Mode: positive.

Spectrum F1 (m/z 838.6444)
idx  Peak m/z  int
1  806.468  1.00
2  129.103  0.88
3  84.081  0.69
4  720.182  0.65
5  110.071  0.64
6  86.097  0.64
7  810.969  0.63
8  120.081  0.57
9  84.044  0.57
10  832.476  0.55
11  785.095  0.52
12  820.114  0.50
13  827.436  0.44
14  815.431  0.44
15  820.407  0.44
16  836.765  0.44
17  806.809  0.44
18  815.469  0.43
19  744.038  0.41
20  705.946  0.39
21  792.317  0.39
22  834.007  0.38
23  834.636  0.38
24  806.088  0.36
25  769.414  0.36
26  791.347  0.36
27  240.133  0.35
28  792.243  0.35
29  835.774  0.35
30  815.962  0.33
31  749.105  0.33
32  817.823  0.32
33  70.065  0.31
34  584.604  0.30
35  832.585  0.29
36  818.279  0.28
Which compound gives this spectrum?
Formula: undetermined. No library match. The spectrum may be mixed. Retention time: 6.7 min. Energy setting: 15.

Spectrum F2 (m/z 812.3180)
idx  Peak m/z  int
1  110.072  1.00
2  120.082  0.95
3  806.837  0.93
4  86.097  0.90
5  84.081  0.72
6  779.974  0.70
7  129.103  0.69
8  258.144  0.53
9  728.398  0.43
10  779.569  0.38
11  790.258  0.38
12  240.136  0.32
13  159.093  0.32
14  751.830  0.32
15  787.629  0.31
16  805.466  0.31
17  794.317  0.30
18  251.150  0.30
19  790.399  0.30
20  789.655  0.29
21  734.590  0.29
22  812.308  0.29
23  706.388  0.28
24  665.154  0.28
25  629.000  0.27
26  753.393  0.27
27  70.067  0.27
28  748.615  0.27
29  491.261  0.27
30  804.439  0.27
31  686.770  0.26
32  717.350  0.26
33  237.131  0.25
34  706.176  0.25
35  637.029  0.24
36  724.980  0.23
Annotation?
Formula: undetermined. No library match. The spectrum may be mixed. Retention time: 6.6 min. Energy setting: 15.

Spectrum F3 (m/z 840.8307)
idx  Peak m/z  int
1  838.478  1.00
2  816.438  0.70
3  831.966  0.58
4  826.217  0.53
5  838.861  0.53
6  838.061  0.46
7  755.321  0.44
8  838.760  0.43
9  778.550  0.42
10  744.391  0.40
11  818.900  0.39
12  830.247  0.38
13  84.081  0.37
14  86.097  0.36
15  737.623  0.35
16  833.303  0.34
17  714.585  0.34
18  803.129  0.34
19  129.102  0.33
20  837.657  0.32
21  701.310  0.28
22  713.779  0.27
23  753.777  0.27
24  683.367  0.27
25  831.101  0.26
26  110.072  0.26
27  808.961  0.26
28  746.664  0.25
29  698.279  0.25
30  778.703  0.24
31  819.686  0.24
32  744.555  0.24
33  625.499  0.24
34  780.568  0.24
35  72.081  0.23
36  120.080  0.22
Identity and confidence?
Formula: undetermined. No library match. The spectrum may be mixed. Retention time: 6.8 min. Energy setting: 15.

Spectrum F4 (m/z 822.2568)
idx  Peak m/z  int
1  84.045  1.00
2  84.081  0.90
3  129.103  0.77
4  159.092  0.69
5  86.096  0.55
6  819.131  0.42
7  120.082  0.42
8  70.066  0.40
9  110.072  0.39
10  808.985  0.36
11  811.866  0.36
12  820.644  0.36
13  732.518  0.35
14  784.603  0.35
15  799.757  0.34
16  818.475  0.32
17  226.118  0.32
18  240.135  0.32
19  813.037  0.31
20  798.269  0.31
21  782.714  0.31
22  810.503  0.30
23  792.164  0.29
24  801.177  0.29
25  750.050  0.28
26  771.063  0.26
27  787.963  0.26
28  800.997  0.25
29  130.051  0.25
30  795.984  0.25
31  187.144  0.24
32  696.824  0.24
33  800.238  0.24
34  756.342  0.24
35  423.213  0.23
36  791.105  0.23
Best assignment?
Formula: undetermined. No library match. The spectrum may be mixed. Retention time: 6.6 min. Energy setting: 15.

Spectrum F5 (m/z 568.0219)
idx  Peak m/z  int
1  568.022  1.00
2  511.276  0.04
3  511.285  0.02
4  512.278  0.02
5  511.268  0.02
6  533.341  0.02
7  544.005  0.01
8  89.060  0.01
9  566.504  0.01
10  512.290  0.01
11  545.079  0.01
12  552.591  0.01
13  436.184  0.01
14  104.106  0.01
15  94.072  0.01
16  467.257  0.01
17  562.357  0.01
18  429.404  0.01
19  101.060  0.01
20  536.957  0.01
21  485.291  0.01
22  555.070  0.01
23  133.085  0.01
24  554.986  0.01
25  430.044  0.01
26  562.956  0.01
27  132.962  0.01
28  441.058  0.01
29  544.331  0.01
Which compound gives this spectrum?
Formula: undetermined. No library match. The spectrum may be mixed. Retention time: 9.1 min. Energy setting: 15.

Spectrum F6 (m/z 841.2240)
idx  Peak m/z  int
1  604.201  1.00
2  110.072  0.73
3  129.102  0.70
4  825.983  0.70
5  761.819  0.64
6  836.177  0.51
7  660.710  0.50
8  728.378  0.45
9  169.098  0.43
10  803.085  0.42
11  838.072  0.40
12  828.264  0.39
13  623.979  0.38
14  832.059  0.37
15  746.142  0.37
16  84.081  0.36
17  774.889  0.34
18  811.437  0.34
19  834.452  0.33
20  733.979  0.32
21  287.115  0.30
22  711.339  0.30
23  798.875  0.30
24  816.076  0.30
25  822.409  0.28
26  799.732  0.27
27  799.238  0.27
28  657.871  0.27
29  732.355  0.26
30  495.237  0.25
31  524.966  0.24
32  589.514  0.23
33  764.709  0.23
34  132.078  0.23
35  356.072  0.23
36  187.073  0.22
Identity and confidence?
Formula: undetermined. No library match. The spectrum may be mixed. Retention time: 6.9 min. Energy setting: 15.

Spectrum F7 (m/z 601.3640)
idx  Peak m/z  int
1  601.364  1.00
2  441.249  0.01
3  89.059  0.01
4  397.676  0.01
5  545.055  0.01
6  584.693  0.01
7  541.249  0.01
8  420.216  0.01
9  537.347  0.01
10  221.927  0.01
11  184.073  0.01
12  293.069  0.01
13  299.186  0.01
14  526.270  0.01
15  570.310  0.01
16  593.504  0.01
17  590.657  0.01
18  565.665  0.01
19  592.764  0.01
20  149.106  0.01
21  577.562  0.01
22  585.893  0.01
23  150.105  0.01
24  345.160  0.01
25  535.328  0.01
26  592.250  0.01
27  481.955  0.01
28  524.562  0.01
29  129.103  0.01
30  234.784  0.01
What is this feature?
Reads as multiply charged ion. Another ion of the same compound would help confirm this. Estimated probability 0.90. Retention time: 7.5 min. Energy setting: 15.

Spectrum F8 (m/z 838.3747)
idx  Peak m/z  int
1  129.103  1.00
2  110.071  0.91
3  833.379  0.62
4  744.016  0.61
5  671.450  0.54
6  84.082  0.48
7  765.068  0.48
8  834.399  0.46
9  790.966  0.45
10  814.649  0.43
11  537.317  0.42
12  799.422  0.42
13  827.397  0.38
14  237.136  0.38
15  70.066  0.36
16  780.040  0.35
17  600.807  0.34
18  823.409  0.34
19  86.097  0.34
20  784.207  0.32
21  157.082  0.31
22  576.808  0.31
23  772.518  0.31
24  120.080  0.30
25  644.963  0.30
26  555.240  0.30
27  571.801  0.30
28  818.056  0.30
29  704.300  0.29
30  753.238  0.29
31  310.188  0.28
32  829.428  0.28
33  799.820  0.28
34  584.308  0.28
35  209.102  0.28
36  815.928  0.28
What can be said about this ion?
Formula: undetermined. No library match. The spectrum may be mixed. Retention time: 6.6 min. Energy setting: 15.

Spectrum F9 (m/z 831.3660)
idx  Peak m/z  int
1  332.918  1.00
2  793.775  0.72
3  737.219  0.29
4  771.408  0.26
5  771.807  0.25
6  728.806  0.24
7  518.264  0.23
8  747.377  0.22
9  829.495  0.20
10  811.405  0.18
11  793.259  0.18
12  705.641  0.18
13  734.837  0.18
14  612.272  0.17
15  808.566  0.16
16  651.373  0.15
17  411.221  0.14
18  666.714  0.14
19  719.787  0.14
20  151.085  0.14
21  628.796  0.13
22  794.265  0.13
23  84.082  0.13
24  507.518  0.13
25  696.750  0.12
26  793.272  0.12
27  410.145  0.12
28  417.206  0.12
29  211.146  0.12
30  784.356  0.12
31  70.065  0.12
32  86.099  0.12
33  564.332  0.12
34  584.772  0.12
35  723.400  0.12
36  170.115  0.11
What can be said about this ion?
Formula: undetermined. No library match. The spectrum may be mixed. Retention time: 7.3 min. Energy setting: 15.

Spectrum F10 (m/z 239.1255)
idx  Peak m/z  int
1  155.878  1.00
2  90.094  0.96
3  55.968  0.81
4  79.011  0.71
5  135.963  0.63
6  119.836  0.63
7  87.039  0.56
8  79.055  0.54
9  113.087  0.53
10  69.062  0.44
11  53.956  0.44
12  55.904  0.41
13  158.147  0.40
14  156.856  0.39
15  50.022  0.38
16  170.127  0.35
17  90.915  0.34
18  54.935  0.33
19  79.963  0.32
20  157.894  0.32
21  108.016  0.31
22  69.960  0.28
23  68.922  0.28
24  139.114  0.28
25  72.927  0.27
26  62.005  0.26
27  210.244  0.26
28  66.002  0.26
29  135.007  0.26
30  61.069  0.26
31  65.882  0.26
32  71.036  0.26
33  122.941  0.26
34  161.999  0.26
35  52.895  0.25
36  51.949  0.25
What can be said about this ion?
Formula: undetermined. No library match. Retention time: 6.8 min. Energy setting: 15.

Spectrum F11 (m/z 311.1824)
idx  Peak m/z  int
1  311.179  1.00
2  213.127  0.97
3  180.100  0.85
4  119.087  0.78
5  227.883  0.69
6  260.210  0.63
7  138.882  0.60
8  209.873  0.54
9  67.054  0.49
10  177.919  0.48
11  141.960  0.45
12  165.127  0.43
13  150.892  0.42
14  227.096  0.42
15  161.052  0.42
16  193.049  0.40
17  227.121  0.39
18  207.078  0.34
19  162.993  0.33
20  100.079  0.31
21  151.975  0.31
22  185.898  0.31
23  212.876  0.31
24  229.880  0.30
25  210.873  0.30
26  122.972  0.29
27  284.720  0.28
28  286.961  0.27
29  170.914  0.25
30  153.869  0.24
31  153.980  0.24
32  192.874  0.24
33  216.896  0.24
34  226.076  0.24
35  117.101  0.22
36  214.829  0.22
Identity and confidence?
Neutral losses: C6H10O4 to 165.127. Candidate ion formulas, none certain: C17H27O5+ (29% of fragment height). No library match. Retention time: 7.4 min. Energy setting: 15.

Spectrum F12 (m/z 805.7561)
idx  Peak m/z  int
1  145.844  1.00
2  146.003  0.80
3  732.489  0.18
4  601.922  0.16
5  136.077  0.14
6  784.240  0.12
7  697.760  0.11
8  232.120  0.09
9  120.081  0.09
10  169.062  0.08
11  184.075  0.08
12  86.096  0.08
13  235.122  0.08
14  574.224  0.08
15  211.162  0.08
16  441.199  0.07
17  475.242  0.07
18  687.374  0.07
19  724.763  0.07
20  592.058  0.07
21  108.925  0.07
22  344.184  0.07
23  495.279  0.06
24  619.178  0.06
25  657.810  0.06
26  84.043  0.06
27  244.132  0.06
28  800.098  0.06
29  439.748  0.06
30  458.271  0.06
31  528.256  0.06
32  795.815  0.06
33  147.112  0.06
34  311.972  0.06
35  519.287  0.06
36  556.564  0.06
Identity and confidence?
Formula: undetermined. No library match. The spectrum may be mixed. Retention time: 7.1 min. Energy setting: 15.

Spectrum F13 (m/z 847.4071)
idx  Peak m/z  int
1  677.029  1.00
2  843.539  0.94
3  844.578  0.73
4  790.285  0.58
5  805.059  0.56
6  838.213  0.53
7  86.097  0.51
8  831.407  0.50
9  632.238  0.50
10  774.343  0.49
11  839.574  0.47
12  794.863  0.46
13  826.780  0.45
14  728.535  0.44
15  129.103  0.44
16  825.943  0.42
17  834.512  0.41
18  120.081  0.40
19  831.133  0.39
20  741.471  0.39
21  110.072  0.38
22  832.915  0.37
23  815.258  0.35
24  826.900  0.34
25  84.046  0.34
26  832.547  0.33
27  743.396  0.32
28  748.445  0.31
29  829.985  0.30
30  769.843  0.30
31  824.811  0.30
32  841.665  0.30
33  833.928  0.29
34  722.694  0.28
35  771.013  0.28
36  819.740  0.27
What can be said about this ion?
Formula: undetermined. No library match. The spectrum may be mixed. Retention time: 6.8 min. Energy setting: 15.

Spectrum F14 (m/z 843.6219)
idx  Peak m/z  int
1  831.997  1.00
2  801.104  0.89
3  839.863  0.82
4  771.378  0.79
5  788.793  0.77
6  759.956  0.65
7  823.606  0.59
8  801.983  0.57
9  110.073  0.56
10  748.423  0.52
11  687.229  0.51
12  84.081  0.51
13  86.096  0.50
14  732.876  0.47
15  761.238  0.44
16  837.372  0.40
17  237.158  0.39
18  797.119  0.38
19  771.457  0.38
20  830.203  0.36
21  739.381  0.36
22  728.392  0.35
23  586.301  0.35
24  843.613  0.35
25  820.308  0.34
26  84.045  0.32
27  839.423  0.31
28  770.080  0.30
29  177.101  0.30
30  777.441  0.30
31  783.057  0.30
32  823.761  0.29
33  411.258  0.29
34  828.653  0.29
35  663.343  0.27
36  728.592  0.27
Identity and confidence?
Formula: undetermined. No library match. The spectrum may be mixed. Retention time: 6.9 min. Energy setting: 15.

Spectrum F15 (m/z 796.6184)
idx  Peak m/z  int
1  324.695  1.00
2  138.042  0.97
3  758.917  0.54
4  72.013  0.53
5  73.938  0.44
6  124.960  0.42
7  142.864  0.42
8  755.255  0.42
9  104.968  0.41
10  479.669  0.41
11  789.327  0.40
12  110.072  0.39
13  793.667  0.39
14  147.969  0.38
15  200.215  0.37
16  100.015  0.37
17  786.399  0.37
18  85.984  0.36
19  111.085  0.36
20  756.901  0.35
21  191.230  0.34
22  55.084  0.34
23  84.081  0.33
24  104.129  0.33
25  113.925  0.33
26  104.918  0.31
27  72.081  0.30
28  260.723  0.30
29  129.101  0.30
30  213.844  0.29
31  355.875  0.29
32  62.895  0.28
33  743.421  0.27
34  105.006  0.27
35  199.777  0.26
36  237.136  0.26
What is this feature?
Formula: undetermined. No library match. The spectrum may be mixed. Retention time: 6.6 min. Energy setting: 15.

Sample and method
Mass spectrometer: Waters SYNAPT G2-S
